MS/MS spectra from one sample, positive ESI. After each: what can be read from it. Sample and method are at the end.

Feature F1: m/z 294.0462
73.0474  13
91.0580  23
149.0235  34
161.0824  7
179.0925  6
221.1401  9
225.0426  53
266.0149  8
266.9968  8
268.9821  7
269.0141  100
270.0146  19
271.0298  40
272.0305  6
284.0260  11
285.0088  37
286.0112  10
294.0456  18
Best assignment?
No formula scored well. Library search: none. Elutes at 919 s.

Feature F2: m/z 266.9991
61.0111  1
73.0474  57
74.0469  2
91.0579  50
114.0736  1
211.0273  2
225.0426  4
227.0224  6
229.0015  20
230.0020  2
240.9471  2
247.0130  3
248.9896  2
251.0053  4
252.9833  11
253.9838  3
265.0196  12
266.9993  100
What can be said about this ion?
Likely metal adduct ion. Elutes at 919 s.

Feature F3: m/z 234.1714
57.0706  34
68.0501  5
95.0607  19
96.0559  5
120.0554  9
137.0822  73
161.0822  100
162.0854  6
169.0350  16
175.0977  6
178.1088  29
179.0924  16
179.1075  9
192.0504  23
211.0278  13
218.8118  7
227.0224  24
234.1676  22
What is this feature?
C12H20N5+; most likely C12H19N5 as [M+H]+. No structure assigned. Elutes at 920 s.
Fragment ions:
  178.1088: C8H12N5+ (loss of C4H8)
  175.0977: C9H11N4+ (loss of C3H9N)
  161.0822: C8H9N4+ (loss of C4H11N)
  137.0822: C6H9N4+ (loss of C6H11N)
  120.0554: C6H6N3+ (loss of C6H14N2)
  96.0559: C4H6N3+ (loss of C8H14N2)
  95.0607: C5H7N2+ (loss of C7H13N3)
  68.0501: C4H6N+ (loss of C8H14N4)
  57.0706: C4H9+ (loss of C8H11N5)

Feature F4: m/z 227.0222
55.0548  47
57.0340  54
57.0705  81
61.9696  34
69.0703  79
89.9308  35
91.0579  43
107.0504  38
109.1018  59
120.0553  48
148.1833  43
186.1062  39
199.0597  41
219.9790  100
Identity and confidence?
Likely siloxane background ion. This scan alone may not settle the call. Elutes at 923 s.

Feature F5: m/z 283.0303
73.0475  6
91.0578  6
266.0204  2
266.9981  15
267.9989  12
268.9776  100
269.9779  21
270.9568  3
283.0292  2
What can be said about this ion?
Likely inorganic or metal-containing ion. Elutes at 926 s.

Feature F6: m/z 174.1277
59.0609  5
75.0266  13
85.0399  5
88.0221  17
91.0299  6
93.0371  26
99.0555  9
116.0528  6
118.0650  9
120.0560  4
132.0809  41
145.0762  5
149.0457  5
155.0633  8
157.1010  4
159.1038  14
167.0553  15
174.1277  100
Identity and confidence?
Ion formula C12H16N+; adduct and structure open. This scan alone may not settle the call. Elutes at 926 s.

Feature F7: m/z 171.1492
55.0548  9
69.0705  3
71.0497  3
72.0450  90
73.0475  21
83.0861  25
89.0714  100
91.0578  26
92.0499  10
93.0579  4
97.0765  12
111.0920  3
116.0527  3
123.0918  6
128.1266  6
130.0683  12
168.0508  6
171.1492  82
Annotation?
Tentatively 3-Cyclohexyl-1,1-dimethylurea, CN(C)C(=O)NC1CCCCC1 or a related isomer (C9H18N2O, [M+H]+). Elutes at 926 s.
Fragment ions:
  171.1492: C9H19N2O+ (precursor)
  123.0918: C7H11N2+ (loss of C2H8O)
  97.0765: C5H9N2+ (loss of C4H10O)
  92.0499: C6H6N+ (loss of C3H13NO)
  89.0714: C3H9N2O+ (loss of C6H10)
  83.0861: C6H11+ (loss of C3H8N2O)
  72.0450: C3H6NO+ (loss of C6H13N)
  55.0548: C4H7+ (loss of C5H12N2O)
Structure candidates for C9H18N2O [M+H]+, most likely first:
  3-Cyclohexyl-1,1-dimethylurea, CN(C)C(=O)NC1CCCCC1, p=0.36
  none of these, p=0.64

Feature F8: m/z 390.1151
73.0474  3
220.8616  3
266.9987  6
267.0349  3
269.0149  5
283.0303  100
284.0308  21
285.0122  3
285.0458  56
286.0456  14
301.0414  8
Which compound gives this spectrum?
No formula scored well. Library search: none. Elutes at 928 s.

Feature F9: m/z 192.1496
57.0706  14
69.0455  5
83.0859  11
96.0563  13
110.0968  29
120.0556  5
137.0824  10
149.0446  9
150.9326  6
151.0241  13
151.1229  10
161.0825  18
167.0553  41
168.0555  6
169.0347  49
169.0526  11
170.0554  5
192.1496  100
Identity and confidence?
Best ion formula, uncertain: C11H18N3+. This spectrum alone may not be enough to confirm it. Elutes at 930 s.

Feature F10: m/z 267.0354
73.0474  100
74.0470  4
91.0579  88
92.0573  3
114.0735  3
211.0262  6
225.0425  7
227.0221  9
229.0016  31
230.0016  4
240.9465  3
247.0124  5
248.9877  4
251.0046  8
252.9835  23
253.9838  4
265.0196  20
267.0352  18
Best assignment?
Likely inorganic or metal-containing ion. This scan alone may not settle the call. Elutes at 934 s.

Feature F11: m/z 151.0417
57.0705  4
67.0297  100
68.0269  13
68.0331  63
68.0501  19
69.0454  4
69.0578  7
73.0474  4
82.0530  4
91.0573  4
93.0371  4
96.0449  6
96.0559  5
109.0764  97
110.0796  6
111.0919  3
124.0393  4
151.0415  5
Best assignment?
No formula scored well. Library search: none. Elutes at 938 s.

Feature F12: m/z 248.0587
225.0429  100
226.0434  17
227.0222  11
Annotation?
Likely siloxane background ion. Elutes at 939 s.

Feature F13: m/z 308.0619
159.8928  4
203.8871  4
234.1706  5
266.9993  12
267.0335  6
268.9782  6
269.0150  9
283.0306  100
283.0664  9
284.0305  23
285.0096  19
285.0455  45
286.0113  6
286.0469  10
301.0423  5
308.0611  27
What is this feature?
Likely metal adduct ion. Elutes at 940 s.

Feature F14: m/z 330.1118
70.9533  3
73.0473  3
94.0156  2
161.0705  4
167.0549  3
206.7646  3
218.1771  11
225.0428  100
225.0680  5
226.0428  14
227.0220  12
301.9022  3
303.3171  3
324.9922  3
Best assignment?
Likely siloxane background ion. Elutes at 940 s.

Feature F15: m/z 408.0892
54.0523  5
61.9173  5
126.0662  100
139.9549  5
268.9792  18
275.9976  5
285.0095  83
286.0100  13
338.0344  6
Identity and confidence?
Likely siloxane background ion. Elutes at 941 s.

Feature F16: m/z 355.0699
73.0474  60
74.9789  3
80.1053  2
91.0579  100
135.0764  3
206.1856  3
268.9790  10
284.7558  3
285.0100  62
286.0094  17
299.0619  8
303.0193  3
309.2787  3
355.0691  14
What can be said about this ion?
Likely siloxane background ion. Elutes at 942 s.

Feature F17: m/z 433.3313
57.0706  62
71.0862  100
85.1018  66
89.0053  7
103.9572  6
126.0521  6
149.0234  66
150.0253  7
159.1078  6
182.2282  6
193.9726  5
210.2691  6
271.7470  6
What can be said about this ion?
C27H45O4+; most likely C27H44O4 as [M+H]+. No structure assigned. Class: Benzene and substituted derivatives. Elutes at 943 s.
Fragment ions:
  149.0234: C8H5O3+
  85.1018: C6H13+
  71.0862: C5H11+
  57.0706: C4H9+
Structure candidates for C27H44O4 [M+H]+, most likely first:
  CC(C)CCCCCCCOC(=O)c1ccccc1C(=O)OCCCCCCC(C)C, p=0.14
  2-O-decyl 1-O-nonyl benzene-1,2-dicarboxylate, CCCCCCCCCCOC(=O)c1ccccc1C(=O)OCCCCCCCCC, p=0.09
  none of these, p=0.77

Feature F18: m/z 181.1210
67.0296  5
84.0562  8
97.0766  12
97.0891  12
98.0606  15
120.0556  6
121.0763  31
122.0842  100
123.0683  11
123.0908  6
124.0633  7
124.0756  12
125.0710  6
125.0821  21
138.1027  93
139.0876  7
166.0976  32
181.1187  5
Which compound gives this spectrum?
Fragments with one fitting formula: 166.0976 C8H12N3O+, 138.1027 C7H12N3+, 125.0821 C5H9N4+, 125.0710 C6H9N2O+, 124.0756 C7H10NO+, 121.0763 C7H9N2+, 120.0556 C6H6N3+, 84.0562 C3H6N3+. No formula scored well. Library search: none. Elutes at 944 s.

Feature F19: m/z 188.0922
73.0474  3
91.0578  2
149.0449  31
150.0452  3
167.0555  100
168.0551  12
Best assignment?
Likely siloxane background ion. Elutes at 946 s.

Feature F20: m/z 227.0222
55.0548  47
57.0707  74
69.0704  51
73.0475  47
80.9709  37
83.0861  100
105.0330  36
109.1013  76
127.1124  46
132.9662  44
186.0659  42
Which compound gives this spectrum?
Likely siloxane background ion. This scan alone may not settle the call. Elutes at 946 s.

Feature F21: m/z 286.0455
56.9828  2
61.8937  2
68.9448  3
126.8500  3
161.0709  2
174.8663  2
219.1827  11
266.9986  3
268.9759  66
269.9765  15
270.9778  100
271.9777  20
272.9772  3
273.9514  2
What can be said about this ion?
Likely inorganic or metal-containing ion. Elutes at 947 s.

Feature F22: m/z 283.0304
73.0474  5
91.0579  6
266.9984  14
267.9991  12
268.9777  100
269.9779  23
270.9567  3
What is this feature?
Likely inorganic or metal-containing ion. Elutes at 947 s.

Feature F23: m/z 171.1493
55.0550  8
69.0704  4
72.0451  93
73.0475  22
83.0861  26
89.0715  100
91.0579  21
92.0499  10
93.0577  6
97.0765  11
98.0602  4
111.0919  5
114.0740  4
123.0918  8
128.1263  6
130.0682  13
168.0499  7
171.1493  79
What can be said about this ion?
Tentatively 3-Cyclohexyl-1,1-dimethylurea, CN(C)C(=O)NC1CCCCC1 or a related isomer (C9H18N2O, [M+H]+). Elutes at 948 s.
Fragment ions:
  171.1493: C9H19N2O+ (precursor)
  123.0918: C7H11N2+ (loss of C2H8O)
  111.0919: C6H11N2+ (loss of C3H8O)
  97.0765: C5H9N2+ (loss of C4H10O)
  92.0499: C6H6N+ (loss of C3H13NO)
  89.0715: C3H9N2O+ (loss of C6H10)
  83.0861: C6H11+ (loss of C3H8N2O)
  72.0451: C3H6NO+ (loss of C6H13N)
  55.0550: C4H7+ (loss of C5H12N2O)
Structure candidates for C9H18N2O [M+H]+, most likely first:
  3-Cyclohexyl-1,1-dimethylurea, CN(C)C(=O)NC1CCCCC1, p=0.36
  none of these, p=0.64

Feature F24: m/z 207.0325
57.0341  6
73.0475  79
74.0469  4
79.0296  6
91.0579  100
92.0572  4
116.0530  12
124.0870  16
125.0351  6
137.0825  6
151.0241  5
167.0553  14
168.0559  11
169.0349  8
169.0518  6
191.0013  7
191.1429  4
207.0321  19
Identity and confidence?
Likely metal adduct ion. Elutes at 948 s.

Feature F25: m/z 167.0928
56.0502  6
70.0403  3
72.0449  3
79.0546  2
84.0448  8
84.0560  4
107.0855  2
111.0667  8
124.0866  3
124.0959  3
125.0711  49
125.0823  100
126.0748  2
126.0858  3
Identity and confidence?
C7H11N4O+; most likely C7H10N4O as [M+H]+. No structure assigned. Elutes at 950 s.
Fragment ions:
  125.0823: C5H9N4+ (loss of C2H2O)
  125.0711: C6H9N2O+ (loss of CH2N2)
  111.0667: C4H7N4+ (loss of C3H4O)
  84.0560: C3H6N3+ (loss of C4H5NO)
  84.0448: C4H6NO+ (loss of C3H5N3)
  56.0502: C3H6N+ (loss of C4H5N3O)

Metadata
Acquired on: Q Exactive HF
Study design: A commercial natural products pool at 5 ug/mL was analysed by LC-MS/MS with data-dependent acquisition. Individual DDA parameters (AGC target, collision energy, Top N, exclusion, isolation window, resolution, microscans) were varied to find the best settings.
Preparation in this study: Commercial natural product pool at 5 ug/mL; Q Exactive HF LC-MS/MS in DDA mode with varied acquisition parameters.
Dose: 5 ug/mL
Material: commercial natural products pool
Method: DDA, isolation window setting 3
Title: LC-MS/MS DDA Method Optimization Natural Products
